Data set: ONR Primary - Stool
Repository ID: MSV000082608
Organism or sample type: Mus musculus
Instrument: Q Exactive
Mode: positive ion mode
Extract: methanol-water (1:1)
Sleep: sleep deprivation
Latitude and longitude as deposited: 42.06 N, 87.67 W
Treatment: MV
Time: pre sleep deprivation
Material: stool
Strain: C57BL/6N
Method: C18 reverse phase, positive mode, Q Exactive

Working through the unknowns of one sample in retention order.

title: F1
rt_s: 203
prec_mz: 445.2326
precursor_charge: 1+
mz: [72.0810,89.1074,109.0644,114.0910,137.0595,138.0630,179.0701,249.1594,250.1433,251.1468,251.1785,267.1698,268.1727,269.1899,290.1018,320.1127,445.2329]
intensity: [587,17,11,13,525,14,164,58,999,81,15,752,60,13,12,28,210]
label: ["C4H10N+",null,null,null,"C8H9O2+",null,"C10H11O3+","C14H21N2O2+","C14H20NO3+",null,null,"C14H23N2O3+",null,null,null,null,"C24H33N2O6+ (precursor)"]
Call: Tentatively JBIR-94, COc1cc(CCC(=O)NCCCCNC(=O)CCc2ccc(O)c(OC)c2)ccc1O (C24H32N2O6, [M+H]+). Confidence 0.70.
Candidates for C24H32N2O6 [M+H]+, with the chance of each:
- JBIR-94, COc1cc(CCC(=O)NCCCCNC(=O)CCc2ccc(O)c(OC)c2)ccc1O 70%
- not listed 30%

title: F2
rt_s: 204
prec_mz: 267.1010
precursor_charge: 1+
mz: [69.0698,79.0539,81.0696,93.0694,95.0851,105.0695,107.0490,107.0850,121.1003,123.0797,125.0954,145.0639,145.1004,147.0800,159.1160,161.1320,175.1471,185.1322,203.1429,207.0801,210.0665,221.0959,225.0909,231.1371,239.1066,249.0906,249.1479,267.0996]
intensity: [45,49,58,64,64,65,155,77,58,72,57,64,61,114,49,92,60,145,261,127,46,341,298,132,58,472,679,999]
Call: Neutral losses: H2O to 249.0906, C2H2O to 225.0909, CH2O2 to 221.0959, C2H4O2 to 207.0801. Low-mass fragments fit 145.1004 C11H13+, 107.0490 C7H7O+, 105.0695 C8H9+, 95.0851 C7H11+, 93.0694 C7H9+, 81.0696 C6H9+, 79.0539 C6H7+, 69.0698 C5H9+.

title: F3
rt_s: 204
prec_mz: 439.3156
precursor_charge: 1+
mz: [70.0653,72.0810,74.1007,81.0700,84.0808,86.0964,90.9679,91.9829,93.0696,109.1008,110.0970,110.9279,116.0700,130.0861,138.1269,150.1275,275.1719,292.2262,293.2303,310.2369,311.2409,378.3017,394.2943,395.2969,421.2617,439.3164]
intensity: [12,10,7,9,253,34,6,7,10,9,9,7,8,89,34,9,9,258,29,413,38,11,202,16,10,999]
label: [null,null,null,null,"C5H10N+","C5H12N+",null,null,null,null,null,null,null,"C6H12NO2+","C9H16N+",null,null,"C18H30NO2+",null,"C18H32NO3+",null,null,"C23H40NO4+ (CH3NO lost)",null,null,"C24H43N2O5+ (precursor)"]
Call: Tentative composition C24H43N2O5+. A better scan would help confirm this. Confidence 0.73.

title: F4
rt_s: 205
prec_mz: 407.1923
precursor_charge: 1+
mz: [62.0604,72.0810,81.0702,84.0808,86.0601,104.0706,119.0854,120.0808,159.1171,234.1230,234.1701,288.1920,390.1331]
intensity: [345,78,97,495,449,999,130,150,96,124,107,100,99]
label: ["C2H8NO+","C4H10N+","C6H9+","C5H10N+","C4H8NO+","C4H10NO2+","C9H11+","C8H10N+","C12H15+",null,null,null,null]
Call: Likely formula C22H28N2O4 ([M+Na]+, ion C22H28N2NaO4+). Another ion of the same compound would help confirm this. Confidence 0.71.

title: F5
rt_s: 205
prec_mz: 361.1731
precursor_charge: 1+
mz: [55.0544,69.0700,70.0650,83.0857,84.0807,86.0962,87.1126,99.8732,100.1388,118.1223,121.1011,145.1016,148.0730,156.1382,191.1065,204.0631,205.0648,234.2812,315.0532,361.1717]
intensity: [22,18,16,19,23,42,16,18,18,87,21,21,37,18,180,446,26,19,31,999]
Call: Low-mass fragments fit 118.1223 C6H16NO+, 86.0962 C5H12N+, 84.0807 C5H10N+. Candidate ion formulas, none certain: C17H26N2NaO5+ 0.14.

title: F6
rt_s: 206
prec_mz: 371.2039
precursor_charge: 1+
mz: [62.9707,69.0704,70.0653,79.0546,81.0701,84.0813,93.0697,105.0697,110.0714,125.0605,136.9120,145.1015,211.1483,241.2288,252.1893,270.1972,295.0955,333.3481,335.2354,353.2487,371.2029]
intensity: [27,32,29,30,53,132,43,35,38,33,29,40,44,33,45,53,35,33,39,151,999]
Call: Low-mass fragments fit 145.1015 C11H13+, 110.0714 C5H8N3+, 105.0697 C8H9+, 93.0697 C7H9+, 84.0813 C5H10N+, 81.0701 C6H9+, 79.0546 C6H7+, 70.0653 C4H8N+, 69.0704 C5H9+. Possible markers: 110.0714 (histidine immonium), 84.0813 (lysine or pipecolate immonium), 70.0653 (proline immonium).

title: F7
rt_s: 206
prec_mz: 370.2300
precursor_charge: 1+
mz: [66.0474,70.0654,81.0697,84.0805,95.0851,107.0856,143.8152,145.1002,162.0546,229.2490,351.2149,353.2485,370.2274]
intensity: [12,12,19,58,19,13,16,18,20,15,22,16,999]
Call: Low-mass fragments fit 107.0856 C8H11+, 95.0851 C7H11+, 84.0805 C5H10N+, 81.0697 C6H9+, 70.0654 C4H8N+. Possible markers: 84.0805 (lysine or pipecolate immonium), 70.0654 (proline immonium).

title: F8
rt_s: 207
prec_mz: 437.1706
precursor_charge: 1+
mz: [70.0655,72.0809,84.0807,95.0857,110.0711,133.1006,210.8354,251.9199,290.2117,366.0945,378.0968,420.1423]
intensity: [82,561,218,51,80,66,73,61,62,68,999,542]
label: ["C4H8N+","C4H10N+","C5H10N+","C7H11+",null,"C10H13+",null,null,null,null,"C21H16NO6+ (C3H9N lost)","C24H22NO6+ (NH3 lost)"]
Call: Tentative composition C24H25N2O6+. Confidence 0.82.

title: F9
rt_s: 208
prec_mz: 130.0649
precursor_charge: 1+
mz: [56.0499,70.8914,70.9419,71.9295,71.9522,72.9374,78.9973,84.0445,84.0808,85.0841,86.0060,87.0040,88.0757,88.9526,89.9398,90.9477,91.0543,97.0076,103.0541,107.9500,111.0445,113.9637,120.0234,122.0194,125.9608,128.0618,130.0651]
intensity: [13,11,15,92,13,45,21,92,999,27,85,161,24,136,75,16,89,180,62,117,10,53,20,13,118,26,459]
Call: Ion formula C9H8N+; adduct and structure open. Another ion of the same compound would help confirm this. Much of the strong signal is not assigned to this ion.

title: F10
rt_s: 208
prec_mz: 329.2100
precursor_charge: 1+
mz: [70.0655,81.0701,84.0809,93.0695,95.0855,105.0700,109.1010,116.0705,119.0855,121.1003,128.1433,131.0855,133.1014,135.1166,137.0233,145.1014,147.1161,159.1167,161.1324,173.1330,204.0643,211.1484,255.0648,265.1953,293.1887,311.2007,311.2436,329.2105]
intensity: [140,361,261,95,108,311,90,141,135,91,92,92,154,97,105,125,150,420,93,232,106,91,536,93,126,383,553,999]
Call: Neutral losses: H2O to 311.2007, 2 H2O to 293.1887, CH2O2 + H2O to 265.1953. Low-mass fragments fit 173.1330 C13H17+, 161.1324 C12H17+, 159.1167 C12H15+, 147.1161 C11H15+, 145.1014 C11H13+, 135.1166 C10H15+, 133.1014 C10H13+, 131.0855 C10H11+, 128.1433 C8H18N+, 119.0855 C9H11+, 116.0705 C5H10NO2+, 109.1010 C8H13+, 105.0700 C8H9+, 95.0855 C7H11+, 93.0695 C7H9+, 84.0809 C5H10N+, 81.0701 C6H9+, 70.0655 C4H8N+. Possible markers: 84.0809 (lysine or pipecolate immonium), 70.0655 (proline immonium).

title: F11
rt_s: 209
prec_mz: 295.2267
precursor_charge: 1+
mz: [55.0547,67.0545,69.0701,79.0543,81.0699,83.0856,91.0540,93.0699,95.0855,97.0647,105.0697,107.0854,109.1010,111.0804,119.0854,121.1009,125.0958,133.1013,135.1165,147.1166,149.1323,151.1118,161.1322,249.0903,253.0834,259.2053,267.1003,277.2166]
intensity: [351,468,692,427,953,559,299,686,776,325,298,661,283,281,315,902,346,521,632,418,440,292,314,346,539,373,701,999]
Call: Neutral losses: H2O to 277.2166, 2 H2O to 259.2053. Low-mass fragments fit 161.1322 C12H17+, 151.1118 C10H15O+, 149.1323 C11H17+, 147.1166 C11H15+, 135.1165 C10H15+, 133.1013 C10H13+, 125.0958 C8H13O+, 121.1009 C9H13+, 119.0854 C9H11+, 111.0804 C7H11O+, 109.1010 C8H13+, 107.0854 C8H11+, 105.0697 C8H9+, 97.0647 C6H9O+, 95.0855 C7H11+, 93.0699 C7H9+, 91.0540 C7H7+, 83.0856 C6H11+, 81.0699 C6H9+, 79.0543 C6H7+, 69.0701 C5H9+, 67.0545 C5H7+, 55.0547 C4H7+. Possible markers: 91.0540 (benzyl or tropylium).

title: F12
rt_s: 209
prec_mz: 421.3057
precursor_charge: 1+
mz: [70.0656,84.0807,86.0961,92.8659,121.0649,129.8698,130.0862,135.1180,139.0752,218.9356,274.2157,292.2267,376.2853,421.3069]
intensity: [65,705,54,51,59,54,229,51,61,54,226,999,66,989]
label: ["C4H8N+","C5H10N+","C5H12N+",null,"C8H9O+",null,"C6H12NO2+",null,"C8H11O2+",null,"C18H28NO+","C18H30NO2+","C23H38NO3+ (CH3NO lost)","C24H41N2O4+ (precursor)"]
Call: Tentative composition C24H41N2O4+. Confidence 0.73.

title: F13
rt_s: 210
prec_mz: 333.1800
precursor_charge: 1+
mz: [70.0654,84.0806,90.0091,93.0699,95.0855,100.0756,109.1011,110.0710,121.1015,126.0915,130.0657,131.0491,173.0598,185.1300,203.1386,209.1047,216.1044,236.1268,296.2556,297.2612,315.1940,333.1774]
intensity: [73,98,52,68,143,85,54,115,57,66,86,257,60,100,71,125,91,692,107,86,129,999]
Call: Low-mass fragments fit 130.0657 C9H8N+, 126.0915 C7H12NO+, 121.1015 C9H13+, 110.0710 C5H8N3+, 109.1011 C8H13+, 100.0756 C5H10NO+, 95.0855 C7H11+, 93.0699 C7H9+, 84.0806 C5H10N+, 70.0654 C4H8N+. Possible markers: 110.0710 (histidine immonium).

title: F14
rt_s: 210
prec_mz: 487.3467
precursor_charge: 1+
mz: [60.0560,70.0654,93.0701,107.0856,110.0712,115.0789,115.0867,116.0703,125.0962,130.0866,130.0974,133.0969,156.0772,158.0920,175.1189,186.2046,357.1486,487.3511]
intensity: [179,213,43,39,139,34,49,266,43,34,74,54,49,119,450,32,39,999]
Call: Low-mass fragments fit 158.0920 C6H12N3O2+, 133.0969 C5H13N2O2+, 130.0974 C5H12N3O+, 130.0866 C6H12NO2+, 125.0962 C8H13O+, 116.0703 C5H10NO2+, 115.0867 C5H11N2O+, 110.0712 C5H8N3+, 107.0856 C8H11+, 93.0701 C7H9+, 70.0654 C4H8N+. Possible markers: 110.0712 (histidine immonium), 70.0654 (proline immonium).

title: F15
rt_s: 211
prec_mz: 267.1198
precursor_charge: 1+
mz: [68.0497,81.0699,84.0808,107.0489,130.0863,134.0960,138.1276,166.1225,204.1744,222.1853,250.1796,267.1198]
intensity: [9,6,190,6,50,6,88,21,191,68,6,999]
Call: Low-mass fragments fit 130.0863 C6H12NO2+, 84.0808 C5H10N+. Possible markers: 84.0808 (lysine or pipecolate immonium).

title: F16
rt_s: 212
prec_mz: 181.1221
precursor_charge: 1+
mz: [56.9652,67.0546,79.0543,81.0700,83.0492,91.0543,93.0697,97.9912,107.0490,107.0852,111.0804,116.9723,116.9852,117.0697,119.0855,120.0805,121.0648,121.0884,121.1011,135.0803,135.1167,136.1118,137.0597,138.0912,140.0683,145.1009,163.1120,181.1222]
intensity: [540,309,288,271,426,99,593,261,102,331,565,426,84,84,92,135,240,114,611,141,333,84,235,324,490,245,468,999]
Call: Neutral losses: H2O to 163.1120, 2 H2O to 145.1009, CH2O2 to 135.1167, C2H4O2 to 121.1011. Low-mass fragments fit 163.1120 C11H15O+, 138.0912 C8H12NO+, 136.1118 C9H14N+, 135.1167 C10H15+, 135.0803 C9H11O+, 121.1011 C9H13+, 121.0648 C8H9O+, 120.0805 C8H10N+, 119.0855 C9H11+, 111.0804 C7H11O+, 107.0852 C8H11+, 107.0490 C7H7O+, 93.0697 C7H9+, 91.0543 C7H7+, 83.0492 C5H7O+, 81.0700 C6H9+, 79.0543 C6H7+, 67.0546 C5H7+. Possible markers: 120.0805 (phenylalanine immonium), 91.0543 (benzyl or tropylium).

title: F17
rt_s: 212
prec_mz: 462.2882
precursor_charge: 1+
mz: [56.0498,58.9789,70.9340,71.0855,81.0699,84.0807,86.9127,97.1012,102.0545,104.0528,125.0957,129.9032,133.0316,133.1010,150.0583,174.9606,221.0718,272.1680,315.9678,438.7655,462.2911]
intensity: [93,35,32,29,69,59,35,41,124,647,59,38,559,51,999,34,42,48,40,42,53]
label: ["C3H6N+",null,null,null,"C6H9+","C5H10N+",null,"C7H13+","C4H8NO2+","C4H10NS+","C8H13O+",null,"C5H9O2S+","C10H13+","C5H12NO2S+",null,null,"C14H26NO2S+",null,null,"C23H44NO6S+ (precursor)"]
Call: Tentative composition C23H44NO6S+. Confidence 0.72.

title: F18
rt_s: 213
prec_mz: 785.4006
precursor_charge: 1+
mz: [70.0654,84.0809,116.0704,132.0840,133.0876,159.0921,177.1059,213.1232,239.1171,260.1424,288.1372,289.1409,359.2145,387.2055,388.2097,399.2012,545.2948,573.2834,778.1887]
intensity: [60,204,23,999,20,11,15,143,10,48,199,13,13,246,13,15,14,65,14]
label: ["C4H8N+","C5H10N+",null,"C6H14NS+",null,null,null,null,null,null,null,null,null,null,null,null,null,null,null]
Call: Likely formula C38H56N8O8S ([M+H]+, ion C38H57N8O8S+). Confidence 0.78.
Candidates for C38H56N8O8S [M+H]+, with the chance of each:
- CSCCC(C(=O)NC(CCC(N)=O)C(=O)NC(C(=O)NC(Cc1c[nH]c2ccccc12)C(=O)N1CCCC1C(=O)N1CCCC1C(=O)O)C(C)C)N(C)C (in silico) 10%
- not listed 90%

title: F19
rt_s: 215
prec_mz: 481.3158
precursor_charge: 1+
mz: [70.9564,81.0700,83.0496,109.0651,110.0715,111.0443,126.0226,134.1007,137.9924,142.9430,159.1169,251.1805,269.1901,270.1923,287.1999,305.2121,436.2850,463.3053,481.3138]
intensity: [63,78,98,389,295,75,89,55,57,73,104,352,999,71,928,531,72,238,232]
label: [null,"C6H9+","C5H7O+","C7H9O+",null,"C6H7O2+",null,null,null,null,"C12H15+",null,null,null,"C19H27O2+","C19H29O3+",null,"C27H43O6+ (H2O lost)","C27H45O7+ (precursor)"]
Call: Likely formula C27H44O7 ([M+H]+, ion C27H45O7+). A better scan would help confirm this. Confidence 0.83.
